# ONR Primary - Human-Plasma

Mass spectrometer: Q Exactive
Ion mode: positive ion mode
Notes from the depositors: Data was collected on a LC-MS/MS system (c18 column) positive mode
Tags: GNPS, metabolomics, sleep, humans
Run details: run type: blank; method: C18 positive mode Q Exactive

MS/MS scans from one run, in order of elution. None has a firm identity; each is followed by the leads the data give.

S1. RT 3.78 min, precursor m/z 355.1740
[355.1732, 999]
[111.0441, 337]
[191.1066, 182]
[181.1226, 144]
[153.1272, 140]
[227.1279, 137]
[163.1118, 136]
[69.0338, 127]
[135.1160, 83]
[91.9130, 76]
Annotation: By mass alone: 163.1118 C11H15O+, 135.1160 C10H15+, 111.0441 C6H7O2+, 69.0338 C4H5O+. Ranked ion formulas (unconfirmed): C18H27O7+, score 0.29. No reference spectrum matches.

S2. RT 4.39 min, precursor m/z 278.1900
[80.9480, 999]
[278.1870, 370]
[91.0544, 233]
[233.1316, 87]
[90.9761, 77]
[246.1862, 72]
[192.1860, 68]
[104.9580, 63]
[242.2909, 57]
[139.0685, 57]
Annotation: The ion is C20H24N+. A better scan would help confirm this.

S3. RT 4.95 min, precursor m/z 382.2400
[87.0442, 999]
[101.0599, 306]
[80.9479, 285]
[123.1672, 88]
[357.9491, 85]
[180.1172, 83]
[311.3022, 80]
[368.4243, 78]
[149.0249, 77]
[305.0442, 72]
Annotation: By mass alone: 101.0599 C5H9O2+, 87.0442 C4H7O2+. Ranked ion formulas (unconfirmed): C21H36NO3S+, score 0.14. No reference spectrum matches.

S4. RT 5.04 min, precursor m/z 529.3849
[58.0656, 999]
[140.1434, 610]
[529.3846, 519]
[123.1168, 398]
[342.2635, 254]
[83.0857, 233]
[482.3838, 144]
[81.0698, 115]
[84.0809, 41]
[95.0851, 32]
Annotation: C28H53N2O7+; most likely C28H52N2O7 as [M+H]+. No structure assigned. Confidence 0.86.
Fragment ions: m/z 58.0656 C3H8N+ | m/z 81.0698 C6H9+ | m/z 83.0857 C6H11+ | m/z 84.0809 C5H10N+ | m/z 123.1168 C9H15+ | m/z 140.1434 C9H18N+ | m/z 342.2635 C19H36NO4+ loss of C9H17NO3 | m/z 529.3846 precursor

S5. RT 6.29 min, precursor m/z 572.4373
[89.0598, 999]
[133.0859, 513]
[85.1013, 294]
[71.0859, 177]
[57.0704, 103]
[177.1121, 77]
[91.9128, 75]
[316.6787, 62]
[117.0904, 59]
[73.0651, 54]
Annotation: [M+NH4]+ of C28H58O10; a weak lead is CCCCCCCCCCOCCOCCOCCOCCOCCOCCOCCOCCOCCO or something close to it. Class: Organooxygen compounds. Confidence 0.52.
Fragment ions: m/z 57.0704 C4H9+ | m/z 71.0859 C5H11+ | m/z 73.0651 C4H9O+ | m/z 85.1013 C6H13+ | m/z 89.0598 C4H9O2+ | m/z 117.0904 C6H13O2+ | m/z 133.0859 C6H13O3+ | m/z 177.1121 C8H17O4+
Structure candidates for C28H58O10 [M+NH4]+, most likely first: 52% CCCCCCCCCCOCCOCCOCCOCCOCCOCCOCCOCCOCCO | 4% CC(C)CCCCCCCOCCOCCOCCOCCOCCOCCOCCOCCOCCO | 44% not listed

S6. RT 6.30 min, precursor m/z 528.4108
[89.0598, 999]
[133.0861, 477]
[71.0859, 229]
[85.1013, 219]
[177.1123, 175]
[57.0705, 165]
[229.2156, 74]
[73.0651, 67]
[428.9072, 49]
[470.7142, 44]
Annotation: [M+NH4]+ of C26H54O9; probably CCCCCCCCCCOCCOCCOCCOCCOCCOCCOCCOCCO or a near isomer. Class: Organooxygen compounds. Confidence 0.70.
Fragment ions: m/z 57.0705 C4H9+ | m/z 71.0859 C5H11+ | m/z 73.0651 C4H9O+ | m/z 85.1013 C6H13+ | m/z 89.0598 C4H9O2+ | m/z 133.0861 C6H13O3+ | m/z 177.1123 C8H17O4+ | m/z 229.2156 C14H29O2+
Structure candidates for C26H54O9 [M+NH4]+, most likely first: 70% CCCCCCCCCCOCCOCCOCCOCCOCCOCCOCCOCCO | 30% not listed

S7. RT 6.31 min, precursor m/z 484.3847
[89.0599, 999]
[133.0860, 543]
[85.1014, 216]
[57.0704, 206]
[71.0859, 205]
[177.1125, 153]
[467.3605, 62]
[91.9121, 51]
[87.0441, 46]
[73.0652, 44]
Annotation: [M+NH4]+ of C24H50O8; a weak lead is CCCCCCCCCCOCCOCCOCCOCCOCCOCCOCCO or something close to it. Class: Organooxygen compounds. Confidence 0.66.
Fragment ions: m/z 57.0704 C4H9+ | m/z 71.0859 C5H11+ | m/z 73.0652 C4H9O+ | m/z 85.1014 C6H13+ | m/z 87.0441 C4H7O2+ | m/z 89.0599 C4H9O2+ | m/z 133.0860 C6H13O3+ | m/z 177.1125 C8H17O4+ | m/z 467.3605 C24H51O8+ loss of NH3
Structure candidates for C24H50O8 [M+NH4]+, most likely first: 66% CCCCCCCCCCOCCOCCOCCOCCOCCOCCOCCO | 34% not listed

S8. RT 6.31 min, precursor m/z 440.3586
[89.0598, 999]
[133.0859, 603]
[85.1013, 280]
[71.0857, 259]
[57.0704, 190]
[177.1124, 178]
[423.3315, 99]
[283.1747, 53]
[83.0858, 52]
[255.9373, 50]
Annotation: [M+NH4]+ of C22H46O7; a weak lead is CCCCCCCCCCOCCOCCOCCOCCOCCOCCO or something close to it. Class: Organooxygen compounds. Confidence 0.63.
Fragment ions: m/z 57.0704 C4H9+ | m/z 71.0857 C5H11+ | m/z 83.0858 C6H11+ | m/z 85.1013 C6H13+ | m/z 89.0598 C4H9O2+ | m/z 133.0859 C6H13O3+ | m/z 177.1124 C8H17O4+ | m/z 283.1747 C12H27O7+ loss of C10H23N | m/z 423.3315 C22H47O7+ loss of NH3
Structure candidates for C22H46O7 [M+NH4]+, most likely first: 63% CCCCCCCCCCOCCOCCOCCOCCOCCOCCO | 6% CC(C)CCCCCCCOCCOCCOCCOCCOCCOCCO | 31% not listed
